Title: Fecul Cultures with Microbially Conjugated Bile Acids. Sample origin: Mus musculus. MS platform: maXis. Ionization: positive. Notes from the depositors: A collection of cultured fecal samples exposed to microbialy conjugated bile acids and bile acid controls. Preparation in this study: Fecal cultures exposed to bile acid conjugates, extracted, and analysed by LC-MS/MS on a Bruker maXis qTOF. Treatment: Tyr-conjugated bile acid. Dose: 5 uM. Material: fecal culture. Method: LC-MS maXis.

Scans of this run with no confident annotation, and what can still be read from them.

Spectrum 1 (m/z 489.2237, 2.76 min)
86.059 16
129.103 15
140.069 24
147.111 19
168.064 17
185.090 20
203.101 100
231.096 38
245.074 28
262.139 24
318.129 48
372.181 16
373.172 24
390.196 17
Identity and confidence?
By mass alone: 86.059 C4H8NO+.

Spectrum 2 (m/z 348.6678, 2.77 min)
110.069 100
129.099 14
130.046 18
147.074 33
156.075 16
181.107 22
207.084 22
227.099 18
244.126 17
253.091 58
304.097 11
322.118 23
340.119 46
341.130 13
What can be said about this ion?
Not annotated.

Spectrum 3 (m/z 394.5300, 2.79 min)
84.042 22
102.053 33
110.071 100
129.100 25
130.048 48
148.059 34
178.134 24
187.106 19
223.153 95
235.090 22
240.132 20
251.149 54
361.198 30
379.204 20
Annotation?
By mass alone: 102.053 C4H8NO2+.

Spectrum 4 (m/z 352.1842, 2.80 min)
91.053 13 C7H7+
110.069 19 C5H8N3+
119.046 16
120.079 8 C8H10N+
129.100 16 C6H13N2O+
130.044 6
136.073 100 C8H10NO+
144.078 6 C10H10N+
148.075 6 C9H10NO+
151.080 6
153.099 8 C8H13N2O+
167.084 5 C13H11+
196.108 10
212.130 7
What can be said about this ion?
C17H26N3O5+; most likely C17H25N3O5 as [M+H]+. No structure assigned. A better scan would help confirm this. Estimated probability 0.73.
Chance of each structure for C17H25N3O5 [M+H]+: CC(=O)NCCCCC(NC(=O)C(N)Cc1ccc(O)cc1)C(=O)O (in silico) 0.05 | Tyr-Val-Ala, CC(NC(=O)C(NC(=O)C(N)Cc1ccc(O)cc1)C(C)C)C(=O)O 0.04 | Tyr-Leu-Gly, CC(C)CC(NC(=O)C(N)Cc1ccc(O)cc1)C(=O)NCC(=O)O 0.04 | Tyr-Ala-Val, CC(NC(=O)C(N)Cc1ccc(O)cc1)C(=O)NC(C(=O)O)C(C)C 0.04 | Tyr-Ile-Gly, CCC(C)C(NC(=O)C(N)Cc1ccc(O)cc1)C(=O)NCC(=O)O 0.04 | something else 0.79

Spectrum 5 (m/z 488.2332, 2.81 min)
86.058 40 C4H8NO+
102.054 10 C4H8NO2+
127.085 15 C6H11N2O+
143.081 49 C6H11N2O2+
143.116 25 C7H15N2O+
148.061 18 C6H6N5+
171.074 44 C7H11N2O3+
187.067 12
189.082 9
203.098 24
205.082 49
229.149 9
318.124 100
319.134 17 C14H23O8+
Which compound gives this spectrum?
C20H34N5O9+; most likely C20H33N5O9 as [M+H]+. No structure assigned. Estimated probability 0.71.
Chance of each structure for C20H33N5O9 [M+H]+: CC(C)CC(NC(=O)CN)C(=O)N1CC(O)CC1C(=O)NCC(=O)NC(CCC(=O)O)C(=O)O 0.25 | CCC(C)C(NC(=O)CN)C(=O)N1CC(O)CC1C(=O)NCC(=O)NC(CCC(=O)O)C(=O)O (in silico) 0.03 | something else 0.72

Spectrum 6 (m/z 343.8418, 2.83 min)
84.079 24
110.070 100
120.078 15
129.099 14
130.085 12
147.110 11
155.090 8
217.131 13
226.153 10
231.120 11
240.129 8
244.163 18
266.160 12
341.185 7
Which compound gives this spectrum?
By mass alone: 84.079 C5H10N+. Possible markers: 84.079 (lysine or pipecolate immonium).

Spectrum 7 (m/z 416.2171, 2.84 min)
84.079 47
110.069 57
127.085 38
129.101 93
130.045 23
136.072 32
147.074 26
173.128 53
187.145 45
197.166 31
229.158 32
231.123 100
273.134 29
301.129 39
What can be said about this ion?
By mass alone: 84.079 C5H10N+. Possible markers: 84.079 (lysine or pipecolate immonium).

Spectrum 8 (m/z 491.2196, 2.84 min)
104.050 11
127.086 40 C6H11N2O+
129.101 16 C6H13N2O+
155.080 13 C7H11N2O2+
166.049 10 C8H8NO3+
171.075 15 C7H11N2O3+
175.089 100 C7H15N2OS+
182.042 13 C8H8NO4+
203.082 36
229.152 34 C11H21N2O3+
276.098 15 C10H18N3O4S+
318.130 38
332.124 10 C13H22N3O5S+
422.205 23
Annotation?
Ion formula probably C20H35N4O8S+. A better scan would help confirm this. Estimated probability 0.67.

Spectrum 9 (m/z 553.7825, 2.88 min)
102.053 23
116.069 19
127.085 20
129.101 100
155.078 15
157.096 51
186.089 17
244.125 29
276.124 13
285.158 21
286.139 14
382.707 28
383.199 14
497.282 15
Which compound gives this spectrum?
By mass alone: 116.069 C5H10NO2+, 102.053 C4H8NO2+.

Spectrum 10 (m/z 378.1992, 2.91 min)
110.066 7
116.069 23 C5H10NO2+
129.100 8 C6H13N2O+
136.075 100 C8H10NO+
137.076 13
159.083 10
173.125 7
183.145 8
195.070 10
203.103 7
213.121 7 C10H17N2O3+
235.142 49 C13H19N2O2+
244.161 13 C11H22N3O3+
263.134 12 C14H19N2O3+
What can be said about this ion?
Ion formula probably C19H28N3O5+. A better scan would help confirm this. Estimated probability 0.73.
Chance of each structure for C19H27N3O5 [M+H]+: Val-Tyr-Pro, CC(C)C(N)C(=O)NC(Cc1ccc(O)cc1)C(=O)N1CCCC1C(=O)O 0.10 | Tyr-Val-Pro, CC(C)C(NC(=O)C(N)Cc1ccc(O)cc1)C(=O)N1CCCC1C(=O)O 0.08 | something else 0.82

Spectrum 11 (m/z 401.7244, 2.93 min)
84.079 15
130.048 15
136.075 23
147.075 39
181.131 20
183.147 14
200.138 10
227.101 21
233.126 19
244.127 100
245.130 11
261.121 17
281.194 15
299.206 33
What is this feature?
By mass alone: 84.079 C5H10N+. Possible markers: 84.079 (lysine or pipecolate immonium).

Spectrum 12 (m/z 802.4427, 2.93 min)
129.104 9
244.124 84
245.138 12 C13H17N4O+
261.125 14
373.169 9
396.255 11
403.168 9
504.247 36
505.239 13
559.326 11
586.349 7
707.787 7
736.306 7
802.442 100 C38H60N9O10+ precursor
Best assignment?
Ion formula probably C38H60N9O10+. Estimated probability 0.52.
Chance of each structure for C38H59N9O10 [M+H]+: CC(NC(=O)C(N)CCCCN)C(=O)NC(C(=O)N1CCCC1C(=O)NC(Cc1ccc(O)cc1)C(=O)N1CCCC1C(=O)NC(CCC(N)=O)C(=O)O)C(C)C 0.39 | something else 0.61

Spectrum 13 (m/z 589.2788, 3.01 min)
102.055 19 C4H8NO2+
127.086 24 C6H11N2O+
129.101 14 C6H13N2O+
147.116 11 C11H15+
171.075 26 C7H11N2O3+
187.106 100 C8H15N2O3+
189.079 13
199.076 12
215.100 21 C9H15N2O4+
226.082 24
229.114 19
242.141 13
245.073 17
294.143 17 C14H20N3O4+
Which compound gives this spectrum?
C24H41N6O11+; most likely C24H40N6O11 as [M+H]+. No structure assigned. A better scan would help confirm this. Estimated probability 0.86.
Chance of each structure for C24H40N6O11 [M+H]+: CC(C)CC(NC(=O)C(CC(N)=O)NC(=O)C(CCC(=O)O)NC(=O)C(NC(=O)C(N)CC(=O)O)C(C)C)C(=O)O (in silico) 0.06 | CCC(C)C(NC(=O)C(CC(N)=O)NC(=O)C(CCC(=O)O)NC(=O)C(NC(=O)C(N)CC(=O)O)C(C)C)C(=O)O (in silico) 0.04 | something else 0.90

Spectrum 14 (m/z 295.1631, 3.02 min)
83.057 6
84.080 10 C5H10N+
91.052 52 C7H7+
92.056 5
96.084 4
103.055 10 C8H7+
107.045 6 C2H7N2O3+
110.070 6
117.052 6 C5H9O3+
119.047 23 C8H7O+
127.091 4
136.074 100 C8H10NO+
137.077 9
249.141 4
Which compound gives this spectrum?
[M+H]+ of C15H22N2O4; probably H-Tyr-Leu-OH, CC(C)CC(NC(=O)C(N)Cc1ccc(O)cc1)C(=O)O or a near isomer. Estimated probability 0.90.
Chance of each structure for C15H22N2O4 [M+H]+: H-Tyr-Leu-OH, CC(C)CC(NC(=O)C(N)Cc1ccc(O)cc1)C(=O)O 0.38 | H-Tyr-Ile-OH, CCC(C)C(NC(=O)C(N)Cc1ccc(O)cc1)C(=O)O 0.09 | something else 0.53

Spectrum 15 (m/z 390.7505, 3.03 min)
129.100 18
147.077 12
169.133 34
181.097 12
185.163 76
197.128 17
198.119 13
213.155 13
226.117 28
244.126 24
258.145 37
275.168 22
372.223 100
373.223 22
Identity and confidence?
By mass alone: 169.133 C9H17N2O+.

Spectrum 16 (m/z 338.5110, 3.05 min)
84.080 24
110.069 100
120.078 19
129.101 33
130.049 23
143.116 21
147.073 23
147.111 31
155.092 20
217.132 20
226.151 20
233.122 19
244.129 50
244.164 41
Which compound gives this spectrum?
By mass alone: 84.080 C5H10N+. Possible markers: 84.080 (lysine or pipecolate immonium).

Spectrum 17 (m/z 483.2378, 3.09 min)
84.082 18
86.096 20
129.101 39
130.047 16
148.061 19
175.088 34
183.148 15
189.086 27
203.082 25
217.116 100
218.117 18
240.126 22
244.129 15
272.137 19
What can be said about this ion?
By mass alone: 86.096 C5H12N+. Possible markers: 86.096 (leucine or isoleucine immonium).

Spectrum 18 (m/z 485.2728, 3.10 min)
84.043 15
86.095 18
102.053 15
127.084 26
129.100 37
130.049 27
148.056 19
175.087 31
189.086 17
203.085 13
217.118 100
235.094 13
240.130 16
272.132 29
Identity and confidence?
By mass alone: 102.053 C4H8NO2+, 86.095 C5H12N+. Possible markers: 86.095 (leucine or isoleucine immonium).

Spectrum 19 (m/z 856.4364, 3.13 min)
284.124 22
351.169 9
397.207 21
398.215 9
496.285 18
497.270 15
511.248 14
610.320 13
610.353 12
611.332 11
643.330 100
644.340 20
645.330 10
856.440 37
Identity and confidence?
C37H62N9O14+; most likely C37H61N9O14 as [M+H]+. No structure assigned. Likely class: Carboxylic acids and derivatives. A better scan would help confirm this. Estimated probability 0.79.

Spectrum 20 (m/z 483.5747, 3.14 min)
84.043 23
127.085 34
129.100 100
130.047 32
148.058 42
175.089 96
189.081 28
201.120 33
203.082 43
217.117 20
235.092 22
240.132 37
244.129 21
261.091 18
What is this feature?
Not annotated.

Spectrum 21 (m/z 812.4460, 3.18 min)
183.147 13 C10H19N2O+
186.086 15 C7H12N3O3+
211.141 19
217.117 45
284.195 9
285.155 53
294.171 9 C10H24N5O5+
295.184 8
312.189 100
318.163 36
528.301 94
529.304 28
596.343 36
812.454 15
Annotation?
C36H62N9O12+; most likely C36H61N9O12 as [M+H]+. No structure assigned. Estimated probability 0.77.

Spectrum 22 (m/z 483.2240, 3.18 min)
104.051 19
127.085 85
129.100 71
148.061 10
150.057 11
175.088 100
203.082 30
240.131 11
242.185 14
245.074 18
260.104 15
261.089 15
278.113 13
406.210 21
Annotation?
No annotation.

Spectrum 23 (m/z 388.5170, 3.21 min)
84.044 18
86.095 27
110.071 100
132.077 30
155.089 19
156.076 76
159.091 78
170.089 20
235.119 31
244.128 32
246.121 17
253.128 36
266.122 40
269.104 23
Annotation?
By mass alone: 86.095 C5H12N+, 84.044 C4H6NO+. Possible markers: 86.095 (leucine or isoleucine immonium), 84.044 (glutamate or glutamine fragment).

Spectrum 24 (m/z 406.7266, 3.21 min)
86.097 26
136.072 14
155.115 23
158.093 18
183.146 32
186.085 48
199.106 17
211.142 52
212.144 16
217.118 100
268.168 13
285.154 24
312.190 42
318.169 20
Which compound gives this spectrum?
No confident match or formula.

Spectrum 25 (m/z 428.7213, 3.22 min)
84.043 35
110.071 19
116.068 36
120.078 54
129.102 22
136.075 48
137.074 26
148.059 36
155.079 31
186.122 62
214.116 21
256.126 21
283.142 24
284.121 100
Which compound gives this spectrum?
By mass alone: 129.102 C6H13N2O+, 116.068 C5H10NO2+.

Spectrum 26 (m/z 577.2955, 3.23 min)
127.085 11 C6H11N2O+
136.074 12 C8H10NO+
155.080 28 C7H11N2O2+
181.095 15 C9H13N2O2+
203.084 35 C16H11+
229.151 29 C11H21N2O3+
230.152 11
286.172 70 C13H24N3O4+
292.127 21 C14H18N3O4+
301.070 100
302.072 13
349.144 11
447.148 12 C20H23N4O8+
577.293 17 C27H41N6O8+ precursor
Identity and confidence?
C27H41N6O8+; most likely C27H40N6O8 as [M+H]+. No structure assigned. Estimated probability 0.88.
Chance of each structure for C27H40N6O8 [M+H]+: CC(C)CC(NC(=O)C1CCCN1C(=O)CNC(=O)C(CCC(N)=O)NC(=O)C(N)Cc1ccc(O)cc1)C(=O)O (in silico) 0.08 | CCC(C)C(NC(=O)C1CCCN1C(=O)CNC(=O)C(CCC(N)=O)NC(=O)C(N)Cc1ccc(O)cc1)C(=O)O (in silico) 0.03 | something else 0.89

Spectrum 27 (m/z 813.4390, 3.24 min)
183.152 15
211.141 25
217.117 54
228.172 12 C16H22N+
285.156 21
286.136 16
294.179 26 C15H24N3O3+
312.189 100
313.189 21
318.163 30
528.303 95
529.299 39
530.307 11
597.327 38
Identity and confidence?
C36H61N8O13+; most likely C36H60N8O13 as [M+H]+. No structure assigned. Estimated probability 0.77.

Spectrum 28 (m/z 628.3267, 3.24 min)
155.083 14 C12H11+
186.123 14 C8H16N3O2+
187.069 22
201.083 17
214.117 13 C9H16N3O3+
215.140 18 C15H19O+
243.132 24
256.132 12
270.142 16
279.097 12
284.124 73
300.148 15
415.220 100
416.222 24
Which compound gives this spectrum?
C27H46N7O10+; most likely C27H45N7O10 as [M+H]+. No structure assigned. A better scan would help confirm this. Estimated probability 0.91.

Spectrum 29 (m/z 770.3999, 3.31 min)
186.084 6
198.125 6 C14H16N+
226.116 40 C10H16N3O3+
227.121 6
299.167 11
355.160 26
356.165 5
375.182 6
455.212 11
472.239 100
473.240 24
474.247 7
752.396 8
770.401 27 C33H56N9O12+ precursor
Which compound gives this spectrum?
Ion formula probably C33H56N9O12+. Estimated probability 0.65.
